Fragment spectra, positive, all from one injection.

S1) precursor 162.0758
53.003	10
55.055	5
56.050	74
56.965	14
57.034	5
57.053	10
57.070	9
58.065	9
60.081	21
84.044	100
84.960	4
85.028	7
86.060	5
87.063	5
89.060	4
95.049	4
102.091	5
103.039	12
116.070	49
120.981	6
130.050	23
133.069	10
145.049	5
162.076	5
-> [M+H]+ of C6H11NO4, probably Glutamic acid gamma methyl ester, COC(=O)CCC(N)C(=O)O. Class: Carboxylic acids and derivatives. Estimated probability 0.82. It comes off at 91 s.
Assigned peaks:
162.076 = C6H12NO4+ (precursor)
145.049 = C6H9O4+ (NH3 lost)
130.050 = C5H8NO3+ (CH4O lost)
116.070 = C5H10NO2+ (CH2O2 lost)
103.039 = C4H7O3+ (C2H5NO lost)
89.060 = C4H9O2+ (*CCC(=O)OC)
86.060 = C4H8NO+ (C2H4O3 lost)
85.028 = C4H5O2+ (C2H7NO2 lost)
84.044 = C4H6NO+ (C2H6O3 lost)
60.081 = C3H10N+
58.065 = C3H8N+
57.070 = C4H9+
57.034 = C3H5O+
56.050 = C3H6N+
55.055 = C4H7+
53.003 = C3HO+
Possible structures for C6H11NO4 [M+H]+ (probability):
Glutamic acid gamma methyl ester, COC(=O)CCC(N)C(=O)O 82%
something else 18%

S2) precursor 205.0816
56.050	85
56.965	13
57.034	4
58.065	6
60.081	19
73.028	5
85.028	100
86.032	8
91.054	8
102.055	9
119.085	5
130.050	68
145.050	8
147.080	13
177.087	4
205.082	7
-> Likely formula C7H12N2O5 ([M+H]+, ion C7H13N2O5+). Estimated probability 0.76. It comes off at 93 s.
Assigned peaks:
205.082 = C7H13N2O5+ (precursor)
177.087 = C6H13N2O4+ (CO lost)
145.050 = C6H9O4+ (CH4N2O lost)
130.050 = C5H8NO3+ (C2H5NO2 lost)
102.055 = C4H8NO2+
85.028 = C4H5O2+
73.028 = C3H5O2+
60.081 = C3H10N+
58.065 = C3H8N+
57.034 = C3H5O+
56.050 = C3H6N+
Possible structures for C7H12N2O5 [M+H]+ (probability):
glycyl-glutamate, NCC(=O)NC(CCC(=O)O)C(=O)O 16%
Glutamylglycine, NC(CCC(=O)NCC(=O)O)C(=O)O 6%
2-amino-5-(2-aminoacetyl)oxy-5-oxopentanoic acid, NCC(=O)OC(=O)CCC(N)C(=O)O 5%
something else 73%

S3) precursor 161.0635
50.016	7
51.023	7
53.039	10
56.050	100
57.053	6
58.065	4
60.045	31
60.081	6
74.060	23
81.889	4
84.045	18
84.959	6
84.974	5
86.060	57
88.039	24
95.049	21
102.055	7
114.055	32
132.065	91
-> Ion formula C6H10NO4+; adduct and structure open. The selected precursor is its M+1 isotope peak. Estimated probability 0.93. It comes off at 94 s.

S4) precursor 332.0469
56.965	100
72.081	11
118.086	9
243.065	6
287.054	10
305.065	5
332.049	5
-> By mass alone: 118.086 C5H12NO2+, 72.081 C4H10N+. It comes off at 95 s.

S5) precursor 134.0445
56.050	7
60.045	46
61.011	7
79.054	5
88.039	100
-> [M+H]+ of C4H7NO4, probably Iminodiacetic acid, O=C(O)CNCC(=O)O. Class: Carboxylic acids and derivatives. Estimated probability 0.75. It comes off at 97 s.
Assigned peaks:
88.039 = C3H6NO2+ (CH2O2 lost)
60.045 = C2H6NO+ (C2H2O3 lost)
56.050 = C3H6N+ (CH2O4 lost)
Possible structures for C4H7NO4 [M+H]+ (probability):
Iminodiacetic acid, O=C(O)CNCC(=O)O 75%
something else 25%

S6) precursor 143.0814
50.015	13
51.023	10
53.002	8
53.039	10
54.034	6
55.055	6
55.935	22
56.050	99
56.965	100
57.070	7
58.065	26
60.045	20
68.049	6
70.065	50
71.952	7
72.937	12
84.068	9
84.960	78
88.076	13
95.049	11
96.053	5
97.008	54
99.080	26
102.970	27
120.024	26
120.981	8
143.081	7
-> Ion formula C6H11N2O2+; adduct and structure open. Much of the strong signal is not assigned to this ion. It comes off at 110 s.

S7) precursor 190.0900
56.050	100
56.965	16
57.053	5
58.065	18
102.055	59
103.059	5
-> Likely formula C7H12N2O4 ([M+H]+, ion C7H13N2O4+). Class: Carboxylic acids and derivatives. The selected precursor is its M+1 isotope peak. Estimated probability 0.79. It comes off at 116 s.

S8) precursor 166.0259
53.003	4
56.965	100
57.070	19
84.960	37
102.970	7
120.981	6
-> Ion formula probably C6H9KNO2+. This ion alone may not settle the call. Much of the strong signal is not assigned to this ion. It comes off at 150 s.

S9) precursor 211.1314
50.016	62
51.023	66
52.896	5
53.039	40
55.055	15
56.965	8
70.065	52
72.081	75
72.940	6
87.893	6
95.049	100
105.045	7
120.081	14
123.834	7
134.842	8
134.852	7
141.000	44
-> By mass alone: 95.049 C6H7O+, 72.081 C4H10N+, 55.055 C4H7+, 53.039 C4H5+, 51.023 C4H3+. It comes off at 222 s.

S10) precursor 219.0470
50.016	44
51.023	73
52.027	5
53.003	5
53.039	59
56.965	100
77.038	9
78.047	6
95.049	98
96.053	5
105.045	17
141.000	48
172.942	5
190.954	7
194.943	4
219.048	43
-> Best structure, with high confidence: Diphenylsulfone, O=S(=O)(c1ccccc1)c1ccccc1 (C12H10O2S, [M+H]+). Estimated probability 0.93. It comes off at 282 s.
Assigned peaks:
219.048 = C12H11O2S+ (precursor)
141.000 = C6H5O2S+ (*S(=O)(=O)c1ccccc1)
95.049 = C6H7O+
77.038 = C6H5+ phenyl
53.039 = C4H5+
53.003 = C3HO+
51.023 = C4H3+
50.016 = C4H2+•
Possible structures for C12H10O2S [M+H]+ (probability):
Diphenylsulfone, O=S(=O)(c1ccccc1)c1ccccc1 93%
something else 7%

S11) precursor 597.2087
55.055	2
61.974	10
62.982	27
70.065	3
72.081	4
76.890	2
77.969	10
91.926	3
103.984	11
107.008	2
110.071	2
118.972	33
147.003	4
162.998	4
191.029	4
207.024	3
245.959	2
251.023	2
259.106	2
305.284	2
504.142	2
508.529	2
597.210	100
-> By mass alone: 110.071 C5H8N3+, 72.081 C4H10N+, 70.065 C4H8N+, 55.055 C4H7+. It comes off at 354 s.

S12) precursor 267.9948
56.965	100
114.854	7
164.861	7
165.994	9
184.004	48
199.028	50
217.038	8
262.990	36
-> Reads as calcium adduct ion (CaC9H10NO4S+). Estimated probability 0.78. It comes off at 360 s.

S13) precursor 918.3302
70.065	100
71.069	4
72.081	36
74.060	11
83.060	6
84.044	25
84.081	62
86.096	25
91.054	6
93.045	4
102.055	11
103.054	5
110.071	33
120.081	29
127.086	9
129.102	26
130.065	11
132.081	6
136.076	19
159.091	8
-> By mass alone: 159.091 C10H11N2+, 136.076 C8H10NO+, 132.081 C9H10N+, 130.065 C9H8N+, 129.102 C6H13N2O+, 127.086 C6H11N2O+, 120.081 C8H10N+, 110.071 C5H8N3+, 102.055 C4H8NO2+, 91.054 C7H7+, 86.096 C5H12N+, 84.081 C5H10N+, 84.044 C4H6NO+, 83.060 C4H7N2+, 74.060 C3H8NO+, 72.081 C4H10N+, 70.065 C4H8N+. Possible markers: 136.076 (tyrosine immonium), 120.081 (phenylalanine immonium), 110.071 (histidine immonium). It comes off at 463 s.

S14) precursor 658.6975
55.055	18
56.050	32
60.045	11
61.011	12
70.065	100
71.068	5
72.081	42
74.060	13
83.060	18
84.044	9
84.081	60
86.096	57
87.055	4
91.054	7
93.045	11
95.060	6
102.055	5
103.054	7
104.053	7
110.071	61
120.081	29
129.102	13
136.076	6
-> By mass alone: 136.076 C8H10NO+, 129.102 C6H13N2O+, 120.081 C8H10N+, 110.071 C5H8N3+, 103.054 C8H7+, 95.060 C5H7N2+, 93.045 C5H5N2+, 91.054 C7H7+, 86.096 C5H12N+, 84.081 C5H10N+, 84.044 C4H6NO+, 83.060 C4H7N2+, 74.060 C3H8NO+, 72.081 C4H10N+, 70.065 C4H8N+, 60.045 C2H6NO+, 56.050 C3H6N+, 55.055 C4H7+. Possible markers: 120.081 (phenylalanine immonium), 110.071 (histidine immonium), 86.096 (leucine or isoleucine immonium). It comes off at 482 s.

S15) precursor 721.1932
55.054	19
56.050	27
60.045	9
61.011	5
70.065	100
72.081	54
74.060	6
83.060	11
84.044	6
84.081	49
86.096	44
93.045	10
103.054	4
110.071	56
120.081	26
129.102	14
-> By mass alone: 129.102 C6H13N2O+, 120.081 C8H10N+, 110.071 C5H8N3+, 93.045 C5H5N2+, 86.096 C5H12N+, 84.081 C5H10N+, 84.044 C4H6NO+, 83.060 C4H7N2+, 74.060 C3H8NO+, 72.081 C4H10N+, 70.065 C4H8N+, 60.045 C2H6NO+, 56.050 C3H6N+, 55.054 C4H7+. Possible markers: 120.081 (phenylalanine immonium), 110.071 (histidine immonium), 86.096 (leucine or isoleucine immonium). It comes off at 483 s.

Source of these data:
Source: Homo sapiens
Mass spectrometer: Q Exactive
Study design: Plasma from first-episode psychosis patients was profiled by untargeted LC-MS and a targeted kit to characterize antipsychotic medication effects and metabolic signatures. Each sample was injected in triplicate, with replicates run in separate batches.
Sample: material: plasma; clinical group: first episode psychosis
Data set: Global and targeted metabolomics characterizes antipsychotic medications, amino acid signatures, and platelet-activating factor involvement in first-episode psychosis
